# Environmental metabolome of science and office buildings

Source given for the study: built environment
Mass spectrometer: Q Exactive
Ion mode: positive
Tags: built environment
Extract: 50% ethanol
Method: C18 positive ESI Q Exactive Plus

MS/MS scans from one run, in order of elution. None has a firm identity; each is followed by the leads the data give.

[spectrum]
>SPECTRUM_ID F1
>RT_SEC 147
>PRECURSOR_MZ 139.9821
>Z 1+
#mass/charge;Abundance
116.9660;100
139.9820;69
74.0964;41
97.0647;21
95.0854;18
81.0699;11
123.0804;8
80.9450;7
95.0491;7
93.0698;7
No confident formula. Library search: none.

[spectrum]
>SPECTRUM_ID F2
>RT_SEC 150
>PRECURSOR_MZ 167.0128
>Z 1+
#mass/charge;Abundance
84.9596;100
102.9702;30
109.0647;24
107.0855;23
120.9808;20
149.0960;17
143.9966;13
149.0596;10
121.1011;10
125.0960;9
Likely calcium adduct ion: CaC5H7N2O2+. Confidence 0.54.

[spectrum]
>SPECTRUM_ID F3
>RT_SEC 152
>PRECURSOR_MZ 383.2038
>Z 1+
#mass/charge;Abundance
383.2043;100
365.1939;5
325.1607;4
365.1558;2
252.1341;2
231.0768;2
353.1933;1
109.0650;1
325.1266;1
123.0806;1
C18H32NaO7+; most likely C18H32O7 as [M+Na]+. No structure assigned.

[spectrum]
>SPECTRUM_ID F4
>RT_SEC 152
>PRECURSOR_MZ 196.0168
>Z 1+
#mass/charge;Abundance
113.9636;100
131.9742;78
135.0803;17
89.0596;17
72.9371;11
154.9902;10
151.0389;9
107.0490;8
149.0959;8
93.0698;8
Likely iron adduct ion: FeC6H10N3O+. Confidence 0.52.

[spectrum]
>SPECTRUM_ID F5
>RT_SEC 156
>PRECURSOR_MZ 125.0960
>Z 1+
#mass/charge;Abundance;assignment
125.0961;100;
107.0855;56;C8H11+ loss of H2O
83.0491;51;C5H7O+ loss of C3H6
84.9596;29;
97.0647;28;C6H9O+ loss of C2H4
79.0542;26;C6H7+ loss of C2H6O
111.0439;23;
81.0698;20;C6H9+ loss of C2H4O
55.0545;15;C4H7+ loss of C4H6O
69.0335;14;C4H5O+ loss of C4H8
C8H13O+; most likely C8H12O as [M+H]+. No structure assigned. Confidence 0.71.
Possible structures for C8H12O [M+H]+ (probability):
  octa-3,4-dien-2-one, CCCC=C=CC(C)=O (4%)
  2-propylcyclopent-3-en-1-one, CCCC1C=CCC1=O (3%)
  2-butylfuran, CCCCc1ccco1 (3%)
  other (90%)

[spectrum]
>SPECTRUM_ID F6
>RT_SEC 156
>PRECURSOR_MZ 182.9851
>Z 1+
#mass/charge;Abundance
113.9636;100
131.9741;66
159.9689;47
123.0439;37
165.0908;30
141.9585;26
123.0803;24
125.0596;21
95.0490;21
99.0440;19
Likely iron adduct ion: FeC5H7N2O2+. Confidence 0.88.

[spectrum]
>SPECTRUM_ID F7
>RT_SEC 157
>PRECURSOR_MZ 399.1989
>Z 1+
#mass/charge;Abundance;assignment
399.1981;100;C18H32NaO8+ precursor
381.1859;12;
266.1495;8;
140.0680;7;
247.0211;7;
199.0733;5;
57.0702;4;C4H9+
145.0490;3;C6H9O4+
85.0283;3;C4H5O2+
381.2351;3;
C18H32NaO8+; most likely C18H32O8 as [M+Na]+. No structure assigned. Confidence 0.85.

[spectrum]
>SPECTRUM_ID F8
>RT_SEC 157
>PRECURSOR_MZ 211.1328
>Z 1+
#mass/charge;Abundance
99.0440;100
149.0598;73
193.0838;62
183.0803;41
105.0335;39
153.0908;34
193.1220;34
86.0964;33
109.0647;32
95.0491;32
Neutral losses: H2O to 193.1220. Fragments with one fitting formula: 109.0647 C7H9O+, 99.0440 C5H7O2+, 95.0491 C6H7O+, 86.0964 C5H12N+. Possible markers: 86.0964 (leucine or isoleucine immonium). No confident formula. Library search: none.

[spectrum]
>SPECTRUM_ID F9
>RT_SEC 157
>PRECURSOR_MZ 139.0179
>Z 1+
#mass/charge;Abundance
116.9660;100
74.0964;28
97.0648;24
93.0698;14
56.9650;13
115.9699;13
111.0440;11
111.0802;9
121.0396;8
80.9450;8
No confident formula. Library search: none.

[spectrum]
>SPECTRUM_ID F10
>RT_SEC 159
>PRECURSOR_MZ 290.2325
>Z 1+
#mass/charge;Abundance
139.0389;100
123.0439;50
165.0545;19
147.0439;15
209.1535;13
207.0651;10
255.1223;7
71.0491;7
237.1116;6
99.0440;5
Fragments with one fitting formula: 71.0491 C4H7O+. No confident formula. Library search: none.

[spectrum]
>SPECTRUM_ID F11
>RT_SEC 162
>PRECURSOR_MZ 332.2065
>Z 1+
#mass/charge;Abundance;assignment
149.0596;100;C9H9O2+
320.1014;29;
159.0765;18;
269.1383;18;C14H21O5+ loss of C2H9NO
249.1120;16;
137.0597;13;C8H9O2+
291.1201;13;
99.0439;13;C5H7O2+
167.0702;12;C9H11O3+
297.1334;9;
Tentative composition C16H30NO6+. A better scan would help confirm this. Confidence 0.81.

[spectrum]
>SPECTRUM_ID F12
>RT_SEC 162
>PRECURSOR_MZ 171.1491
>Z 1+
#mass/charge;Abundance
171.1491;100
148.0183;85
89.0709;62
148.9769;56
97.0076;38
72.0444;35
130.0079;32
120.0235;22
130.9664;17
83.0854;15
Ion formula C9H19N2O+; adduct and structure open. A better scan would help confirm this. Some main peaks are unassigned, so the spectrum may be mixed.

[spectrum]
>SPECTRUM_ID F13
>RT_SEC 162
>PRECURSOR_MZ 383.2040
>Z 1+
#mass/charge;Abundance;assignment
383.2039;100;C18H32NaO7+ precursor
365.1932;9;C18H30NaO6+ loss of H2O
325.1616;3;C15H26NaO6+ loss of C3H6O
231.0269;3;
365.1551;2;
307.1504;2;C15H24NaO5+ loss of C3H8O2
366.1961;1;
181.0491;1;C9H9O4+
353.1925;1;C17H30NaO6+ loss of CH2O
99.0440;1;C5H7O2+
C18H32NaO7+; most likely C18H32O7 as [M+Na]+. No structure assigned. Confidence 0.74.

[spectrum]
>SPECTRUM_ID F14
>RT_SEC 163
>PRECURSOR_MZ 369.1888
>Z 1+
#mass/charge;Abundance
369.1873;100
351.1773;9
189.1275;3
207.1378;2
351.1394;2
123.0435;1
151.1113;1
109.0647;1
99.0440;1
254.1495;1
Neutral losses: H2O to 351.1773. Tentative formulas, best first: C17H30NaO7+, score 0.50. Top candidate: [M+Na]+ of C17H30O7. Under C17H30NaO7+: assigned ions: 351.1773 C17H28NaO6+, 207.1378 C13H19O2+, 189.1275 C13H17O+, 151.1113 C10H15O+, 123.0435 C7H7O2+, 109.0647 C7H9O+, 99.0440 C5H7O2+. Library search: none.

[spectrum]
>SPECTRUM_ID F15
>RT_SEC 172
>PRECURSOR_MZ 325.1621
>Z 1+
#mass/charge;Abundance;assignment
325.1620;100;C15H26NaO6+ precursor
307.1515;13;C15H24NaO5+ loss of H2O
181.0495;5;
251.1252;4;C12H20NaO4+ loss of C3H6O2
211.0940;4;C9H16NaO4+
99.0441;3;C5H7O2+
285.1642;2;
153.0908;2;C9H13O2+
109.0646;2;C7H9O+
123.0435;2;C7H7O2+
C15H26NaO6+; most likely C15H26O6 as [M+Na]+. No structure assigned. Confidence 0.85.

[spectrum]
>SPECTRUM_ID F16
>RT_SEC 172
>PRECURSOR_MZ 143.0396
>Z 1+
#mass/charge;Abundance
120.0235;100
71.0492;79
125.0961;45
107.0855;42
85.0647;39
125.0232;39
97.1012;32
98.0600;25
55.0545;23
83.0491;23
Fragments with one fitting formula: 98.0600 C5H8NO+, 83.0491 C5H7O+, 71.0492 C4H7O+. No confident formula. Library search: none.

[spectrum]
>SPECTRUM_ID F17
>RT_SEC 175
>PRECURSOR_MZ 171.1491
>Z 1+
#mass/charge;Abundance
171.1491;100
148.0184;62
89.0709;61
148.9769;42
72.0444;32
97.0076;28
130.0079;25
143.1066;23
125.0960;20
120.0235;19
Ion formula C9H19N2O+; adduct and structure open. A better scan would help confirm this.

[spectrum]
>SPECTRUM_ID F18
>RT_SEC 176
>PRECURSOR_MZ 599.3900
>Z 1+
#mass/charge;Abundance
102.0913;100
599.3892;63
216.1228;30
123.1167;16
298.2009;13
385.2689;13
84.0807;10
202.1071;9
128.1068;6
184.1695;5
Tentative formulas, best first: C31H55N2O9+, score 0.75. Under C31H55N2O9+: fragments: 385.2689 C20H37N2O5+, 298.2009 C16H28NO4+, 216.1228 C10H18NO4+, 202.1071 C9H16NO4+, 184.1695 C11H22NO+, 128.1068 C7H14NO+, 123.1167 C9H15+, 102.0913 C5H12NO+, 84.0807 C5H10N+. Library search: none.

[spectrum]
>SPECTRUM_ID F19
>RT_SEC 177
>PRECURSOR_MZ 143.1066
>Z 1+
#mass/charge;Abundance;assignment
120.0235;100;
97.1012;91;C7H13+ loss of CH2O2
55.0545;62;C4H7+ loss of C4H8O2
83.0855;55;C6H11+ loss of C2H4O2
125.0960;54;
71.0492;41;C4H7O+ loss of C4H8O
107.0855;31;C8H11+ loss of 2 H2O
125.0234;29;
98.0601;23;
85.0648;22;C5H9O+ loss of C3H6O
C8H15O2+; most likely C8H14O2 as [M+H]+. No structure assigned. Confidence 0.76.
Possible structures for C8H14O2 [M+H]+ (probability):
  CCCC1CCCC(=O)O1 (6%)
  gamma-Octanolactone, CCCCC1CCC(=O)O1 (4%)
  other (90%)

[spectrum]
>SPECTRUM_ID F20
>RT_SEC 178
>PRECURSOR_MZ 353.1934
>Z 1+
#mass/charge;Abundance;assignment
353.1932;100;C17H30NaO6+ precursor
335.1831;3;C17H28NaO5+ loss of H2O
222.1237;3;
335.1462;2;
204.1129;1;
181.0497;1;C9H9O4+
99.0440;1;C5H7O2+
295.1514;1;C14H24NaO5+ loss of C3H6O
123.0804;1;
123.0434;1;C7H7O2+
Tentative composition C17H30NaO6+. A better scan would help confirm this. Confidence 0.87.

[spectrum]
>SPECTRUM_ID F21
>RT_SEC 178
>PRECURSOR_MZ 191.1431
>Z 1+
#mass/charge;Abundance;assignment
167.9769;100;
133.1011;67;C10H13+ loss of C3H6O
139.9821;46;
191.1429;39;C13H19O+ precursor
173.1324;32;C13H17+ loss of H2O
131.0854;29;C10H11+ loss of C3H8O
145.1011;23;C11H13+ loss of C2H6O
116.9661;21;
149.0960;16;C10H13O+ loss of C3H6
105.0699;15;C8H9+ loss of C5H10O
Ion formula C13H19O+; adduct and structure open. Confidence 1.00.

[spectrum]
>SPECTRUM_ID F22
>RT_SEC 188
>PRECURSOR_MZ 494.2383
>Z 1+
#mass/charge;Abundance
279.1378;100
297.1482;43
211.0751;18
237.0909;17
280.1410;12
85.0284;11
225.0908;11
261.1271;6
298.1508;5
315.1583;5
C25H36NO9+; most likely C25H32O9 as [M+NH4]+. No structure assigned.

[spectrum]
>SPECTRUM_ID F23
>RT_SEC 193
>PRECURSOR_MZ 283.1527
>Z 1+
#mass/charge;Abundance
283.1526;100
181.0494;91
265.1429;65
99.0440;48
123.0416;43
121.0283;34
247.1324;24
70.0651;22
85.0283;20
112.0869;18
Neutral losses: H2O to 265.1429, 2 H2O to 247.1324. Fragments with one fitting formula: 112.0869 C5H10N3+, 99.0440 C5H7O2+, 85.0283 C4H5O2+, 70.0651 C4H8N+. Possible markers: 70.0651 (proline immonium). No confident formula. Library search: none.

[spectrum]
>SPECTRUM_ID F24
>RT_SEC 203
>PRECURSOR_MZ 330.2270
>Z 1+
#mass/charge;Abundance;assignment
267.1589;100;C15H23O4+ loss of C2H9NO
209.1171;56;
137.0597;29;C8H9O2+
330.2275;28;C17H32NO5+ precursor
249.1483;15;C15H21O3+ loss of C2H11NO2
151.0388;14;C8H7O3+
315.0861;12;
268.1624;10;
167.1066;9;C10H15O2+
99.0440;8;C5H7O2+
C17H32NO5+; most likely C17H28O5 as [M+NH4]+. No structure assigned. Confidence 0.74.
Possible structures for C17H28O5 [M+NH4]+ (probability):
  Arteether, CCOC1OC2OC3(C)CCC4C(C)CCC(C1C)C24OO3 (23%)
  other (77%)

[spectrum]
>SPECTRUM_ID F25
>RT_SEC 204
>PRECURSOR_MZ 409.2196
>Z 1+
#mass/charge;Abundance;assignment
409.2206;100;C20H34NaO7+ precursor
391.2097;11;C20H32NaO6+ loss of H2O
167.0700;4;C9H11O3+
168.0734;3;
169.0751;3;
392.2128;2;
351.1768;2;C17H28NaO6+ loss of C3H6O
170.0780;1;
109.0649;1;C7H9O+
99.0439;1;C5H7O2+
C20H34NaO7+; most likely C20H34O7 as [M+Na]+. No structure assigned. A better scan would help confirm this. Confidence 0.90.

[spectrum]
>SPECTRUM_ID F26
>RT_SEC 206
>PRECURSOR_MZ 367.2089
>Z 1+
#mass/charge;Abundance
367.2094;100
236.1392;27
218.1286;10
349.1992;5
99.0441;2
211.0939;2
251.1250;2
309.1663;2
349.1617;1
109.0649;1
Ion formula C18H32NaO6+; adduct and structure open.

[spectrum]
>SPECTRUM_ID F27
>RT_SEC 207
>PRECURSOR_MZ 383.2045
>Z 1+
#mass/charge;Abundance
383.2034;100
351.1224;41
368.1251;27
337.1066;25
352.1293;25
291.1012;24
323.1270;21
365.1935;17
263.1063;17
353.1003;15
Tentative composition C18H32NaO7+. A better scan would help confirm this.

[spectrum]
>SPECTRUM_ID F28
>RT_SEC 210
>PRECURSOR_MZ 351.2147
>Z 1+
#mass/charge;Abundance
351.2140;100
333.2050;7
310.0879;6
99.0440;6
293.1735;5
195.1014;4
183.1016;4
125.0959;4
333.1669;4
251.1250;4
Neutral losses: H2O to 333.2050. Fragments with one fitting formula: 99.0440 C5H7O2+. No confident formula. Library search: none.

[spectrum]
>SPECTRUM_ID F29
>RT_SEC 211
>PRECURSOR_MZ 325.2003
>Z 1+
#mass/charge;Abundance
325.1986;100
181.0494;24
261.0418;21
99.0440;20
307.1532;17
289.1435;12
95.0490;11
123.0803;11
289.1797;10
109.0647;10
Neutral losses: 2 H2O to 289.1797. Fragments with one fitting formula: 109.0647 C7H9O+, 99.0440 C5H7O2+, 95.0490 C6H7O+. No confident formula. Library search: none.

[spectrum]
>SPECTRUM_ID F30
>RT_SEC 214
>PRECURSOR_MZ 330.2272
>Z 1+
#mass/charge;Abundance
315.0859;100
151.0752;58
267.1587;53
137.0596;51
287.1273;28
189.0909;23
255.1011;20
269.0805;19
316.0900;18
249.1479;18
C17H32NO5+; most likely C17H28O5 as [M+NH4]+. No structure assigned.
